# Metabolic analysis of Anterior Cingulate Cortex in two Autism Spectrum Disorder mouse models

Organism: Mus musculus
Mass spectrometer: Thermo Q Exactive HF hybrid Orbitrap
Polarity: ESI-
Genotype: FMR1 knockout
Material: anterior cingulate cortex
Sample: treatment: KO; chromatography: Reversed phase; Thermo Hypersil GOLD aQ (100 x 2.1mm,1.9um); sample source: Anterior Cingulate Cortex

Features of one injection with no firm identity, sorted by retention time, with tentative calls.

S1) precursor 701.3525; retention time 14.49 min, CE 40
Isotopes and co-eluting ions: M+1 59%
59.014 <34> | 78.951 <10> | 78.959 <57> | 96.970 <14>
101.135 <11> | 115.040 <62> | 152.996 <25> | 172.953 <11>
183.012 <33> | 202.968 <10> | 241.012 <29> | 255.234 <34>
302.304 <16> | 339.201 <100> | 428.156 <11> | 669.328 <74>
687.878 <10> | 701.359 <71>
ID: Mass differences fit CH4O to 669.328. No formula scored well. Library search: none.

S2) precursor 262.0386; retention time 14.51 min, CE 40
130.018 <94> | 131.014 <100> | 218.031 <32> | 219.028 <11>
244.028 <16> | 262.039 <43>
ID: Reads as metal adduct ion.

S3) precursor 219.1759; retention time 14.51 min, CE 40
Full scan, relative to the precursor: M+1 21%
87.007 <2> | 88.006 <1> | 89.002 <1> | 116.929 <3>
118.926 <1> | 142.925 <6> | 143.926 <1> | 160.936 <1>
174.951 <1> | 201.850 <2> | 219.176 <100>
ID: The ion is C15H23O-.

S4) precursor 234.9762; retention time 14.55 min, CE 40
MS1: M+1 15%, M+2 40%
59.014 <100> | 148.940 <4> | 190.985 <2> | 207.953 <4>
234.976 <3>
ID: Candidate ion formulas, none certain: C6H4ClN2O6- (57% of fragment height). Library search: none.

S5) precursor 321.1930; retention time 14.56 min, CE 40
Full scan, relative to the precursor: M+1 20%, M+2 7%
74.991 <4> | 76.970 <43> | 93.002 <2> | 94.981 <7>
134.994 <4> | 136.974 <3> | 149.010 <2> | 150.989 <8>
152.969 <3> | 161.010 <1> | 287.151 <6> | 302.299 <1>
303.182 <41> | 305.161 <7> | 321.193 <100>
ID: Ion formula probably C15H29O7-. Another ion of the same compound would help confirm this.
Assigned peaks: 134.994 = C3H3O6- (loss of C12H26O); 136.974 = C2HO7- (loss of C13H28); 150.989 = C3H3O7- (loss of C12H26); 287.151 = C14H23O6- (loss of CH6O); 303.182 = C15H27O6- (loss of H2O); 305.161 = C14H25O7- (loss of CH4); 321.193 = C15H29O7- (precursor)

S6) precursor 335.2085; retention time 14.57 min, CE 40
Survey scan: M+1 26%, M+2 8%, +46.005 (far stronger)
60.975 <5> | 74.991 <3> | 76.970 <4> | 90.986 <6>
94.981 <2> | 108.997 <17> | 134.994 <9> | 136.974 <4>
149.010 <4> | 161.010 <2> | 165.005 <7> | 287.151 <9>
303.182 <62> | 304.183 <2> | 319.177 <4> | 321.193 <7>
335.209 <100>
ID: Ion formula probably C16H31O7-. Another ion of the same compound would help confirm this.
Assigned peaks: 134.994 = C3H3O6-; 136.974 = C2HO7- (loss of C14H30); 149.010 = C4H5O6- (loss of C12H26O); 165.005 = C4H5O7- (loss of C12H26); 287.151 = C14H23O6- (loss of C2H8O); 303.182 = C15H27O6- (loss of CH4O); 319.177 = C15H27O7- (loss of CH4); 321.193 = C15H29O7- (loss of CH2); 335.209 = C16H31O7- (precursor)

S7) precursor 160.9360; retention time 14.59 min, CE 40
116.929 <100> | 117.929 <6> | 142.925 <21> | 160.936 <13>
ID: Reads as inorganic or metal-containing ion.

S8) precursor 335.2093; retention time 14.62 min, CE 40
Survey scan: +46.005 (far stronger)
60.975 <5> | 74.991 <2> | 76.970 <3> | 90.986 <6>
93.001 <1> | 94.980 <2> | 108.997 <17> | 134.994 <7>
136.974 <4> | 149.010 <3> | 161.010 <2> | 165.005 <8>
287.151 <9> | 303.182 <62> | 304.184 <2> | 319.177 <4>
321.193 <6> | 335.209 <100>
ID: Ion formula probably C16H31O7-. Another ion of the same compound would help confirm this.
Assigned peaks: 134.994 = C3H3O6-; 136.974 = C2HO7- (loss of C14H30); 149.010 = C4H5O6- (loss of C12H26O); 165.005 = C4H5O7- (loss of C12H26); 287.151 = C14H23O6- (loss of C2H8O); 303.182 = C15H27O6- (loss of CH4O); 319.177 = C15H27O7- (loss of CH4); 321.193 = C15H29O7- (loss of CH2); 335.209 = C16H31O7- (precursor)

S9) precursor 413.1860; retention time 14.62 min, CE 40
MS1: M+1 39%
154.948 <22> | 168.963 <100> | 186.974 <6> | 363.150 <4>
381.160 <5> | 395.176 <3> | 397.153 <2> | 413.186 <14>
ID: Candidate ion formulas, none certain: C17H33O9S- (57% of fragment height). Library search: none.

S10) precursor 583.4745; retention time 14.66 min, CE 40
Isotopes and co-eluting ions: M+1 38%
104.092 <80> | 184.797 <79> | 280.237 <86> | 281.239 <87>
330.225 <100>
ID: Ion formula probably C38H63O4-. Some main peaks are unassigned, so the spectrum may be mixed.

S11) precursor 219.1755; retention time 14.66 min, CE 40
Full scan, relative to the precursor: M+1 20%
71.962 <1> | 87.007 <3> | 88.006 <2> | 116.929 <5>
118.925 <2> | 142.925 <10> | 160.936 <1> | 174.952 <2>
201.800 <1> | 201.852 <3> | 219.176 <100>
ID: The ion is C15H23O-.

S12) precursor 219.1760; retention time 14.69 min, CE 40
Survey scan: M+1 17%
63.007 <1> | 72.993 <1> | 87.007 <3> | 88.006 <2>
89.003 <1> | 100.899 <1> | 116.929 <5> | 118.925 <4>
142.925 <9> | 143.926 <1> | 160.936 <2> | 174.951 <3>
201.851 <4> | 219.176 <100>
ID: The ion is C15H23O-.

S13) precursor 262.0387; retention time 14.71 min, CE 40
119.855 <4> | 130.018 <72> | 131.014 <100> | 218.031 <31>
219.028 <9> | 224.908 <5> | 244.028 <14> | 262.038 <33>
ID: Reads as metal adduct ion.

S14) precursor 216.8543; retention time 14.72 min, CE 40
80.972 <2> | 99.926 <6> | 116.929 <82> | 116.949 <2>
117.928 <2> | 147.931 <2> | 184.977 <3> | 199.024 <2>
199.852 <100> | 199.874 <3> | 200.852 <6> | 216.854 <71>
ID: Reads as inorganic or metal-containing ion.

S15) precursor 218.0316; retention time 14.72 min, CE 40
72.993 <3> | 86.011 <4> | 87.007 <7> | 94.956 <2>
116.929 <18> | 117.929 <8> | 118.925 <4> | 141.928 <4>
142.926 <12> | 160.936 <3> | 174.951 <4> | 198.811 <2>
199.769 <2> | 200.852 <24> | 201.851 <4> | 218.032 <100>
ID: Reads as inorganic or metal-containing ion.

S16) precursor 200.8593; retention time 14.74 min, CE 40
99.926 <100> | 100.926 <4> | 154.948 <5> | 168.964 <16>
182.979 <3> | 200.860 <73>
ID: Reads as inorganic or metal-containing ion.

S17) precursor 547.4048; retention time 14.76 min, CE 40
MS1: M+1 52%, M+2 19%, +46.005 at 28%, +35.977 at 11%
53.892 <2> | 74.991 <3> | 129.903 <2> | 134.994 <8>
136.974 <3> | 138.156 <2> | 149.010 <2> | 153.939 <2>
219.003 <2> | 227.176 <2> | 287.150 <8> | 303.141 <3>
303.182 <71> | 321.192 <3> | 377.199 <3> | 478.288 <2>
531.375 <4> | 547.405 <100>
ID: Candidate ion formulas, none certain: C30H59O6S- (49% of fragment height). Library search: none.

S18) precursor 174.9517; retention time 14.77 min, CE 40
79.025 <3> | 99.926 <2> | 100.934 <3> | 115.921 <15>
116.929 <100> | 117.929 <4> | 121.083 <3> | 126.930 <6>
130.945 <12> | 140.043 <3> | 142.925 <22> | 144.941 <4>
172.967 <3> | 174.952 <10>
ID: Reads as inorganic or metal-containing ion.

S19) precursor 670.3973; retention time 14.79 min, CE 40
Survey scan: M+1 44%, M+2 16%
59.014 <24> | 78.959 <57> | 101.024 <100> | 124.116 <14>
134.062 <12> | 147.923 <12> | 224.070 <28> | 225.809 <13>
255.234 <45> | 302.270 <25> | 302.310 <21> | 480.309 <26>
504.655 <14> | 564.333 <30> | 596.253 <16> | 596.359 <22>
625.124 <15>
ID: Candidate ion formulas, none certain: C31H61NO12P- (68% of fragment height). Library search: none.

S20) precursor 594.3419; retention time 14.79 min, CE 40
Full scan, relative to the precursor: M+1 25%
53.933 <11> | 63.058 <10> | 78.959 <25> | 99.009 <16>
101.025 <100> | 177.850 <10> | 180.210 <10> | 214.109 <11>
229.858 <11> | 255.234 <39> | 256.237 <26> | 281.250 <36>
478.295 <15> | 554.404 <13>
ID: Tentatively the lipid PC 20:1;O2 (C28H54NO10P, [M-H]-). This scan alone may not settle the call.
Assigned peaks: 78.959 = O3P-; 99.009 = C4H3O3-; 101.025 = C4H5O3-; 214.109 = C10H16NO4-; 255.234 = C16H31O2-; 281.250 = C18H33O2-; 478.295 = C23H45NO7P- (loss of C5H8O3)

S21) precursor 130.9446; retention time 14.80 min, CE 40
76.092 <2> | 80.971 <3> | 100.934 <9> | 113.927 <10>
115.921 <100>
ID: Reads as inorganic or metal-containing ion.

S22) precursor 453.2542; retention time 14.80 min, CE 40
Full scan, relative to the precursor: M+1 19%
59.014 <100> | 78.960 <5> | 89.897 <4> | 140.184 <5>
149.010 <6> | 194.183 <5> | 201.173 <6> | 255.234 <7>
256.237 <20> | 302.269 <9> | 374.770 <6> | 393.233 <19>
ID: Mass differences fit C2H4O2 to 393.233. No formula scored well. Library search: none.

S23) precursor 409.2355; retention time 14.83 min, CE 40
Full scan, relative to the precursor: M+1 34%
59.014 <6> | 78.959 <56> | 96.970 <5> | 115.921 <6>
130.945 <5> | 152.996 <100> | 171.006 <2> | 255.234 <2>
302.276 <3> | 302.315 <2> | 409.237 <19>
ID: Likely the lipid LPA 16:0 (C19H39O7P, [M-H]-).
Assigned peaks: 59.014 = C2H3O2-; 78.959 = O3P-; 96.970 = H2O4P-; 152.996 = C3H6O5P-; 409.237 = C19H38O7P- (precursor)

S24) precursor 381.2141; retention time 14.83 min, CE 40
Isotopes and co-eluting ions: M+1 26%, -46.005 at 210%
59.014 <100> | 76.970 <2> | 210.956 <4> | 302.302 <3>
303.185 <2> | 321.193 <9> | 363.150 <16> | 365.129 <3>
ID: Ion formula probably C17H33O9-. This scan alone may not settle the call.
Assigned peaks: 59.014 = C2H3O2-; 321.193 = C15H29O7- (loss of C2H4O2)

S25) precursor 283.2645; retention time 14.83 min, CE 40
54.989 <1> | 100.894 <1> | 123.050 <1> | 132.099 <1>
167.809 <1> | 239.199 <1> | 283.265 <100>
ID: Ion formula probably C18H35O2-. This scan alone may not settle the call.
